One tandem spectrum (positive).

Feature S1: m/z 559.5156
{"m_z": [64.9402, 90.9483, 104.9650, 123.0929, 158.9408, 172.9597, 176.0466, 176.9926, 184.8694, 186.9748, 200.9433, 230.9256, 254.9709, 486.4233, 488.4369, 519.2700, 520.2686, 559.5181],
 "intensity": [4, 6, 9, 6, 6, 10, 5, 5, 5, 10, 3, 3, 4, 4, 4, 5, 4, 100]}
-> Reads as inorganic or metal-containing ion. A better scan would help confirm this. Observed at 550 s.

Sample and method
Species: Paenibacillus
MS platform: impact HD
Preparation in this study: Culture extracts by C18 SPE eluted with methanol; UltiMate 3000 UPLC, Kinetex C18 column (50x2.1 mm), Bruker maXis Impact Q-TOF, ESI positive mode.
Sample metadata: time: 48 h; treatment: coffee extract; material: bacterial culture extract; medium: Nutrient Broth
Title: Paenibacillus spp with coffee extracts Pilot 1
Tags: Paenibacillus, Coffee
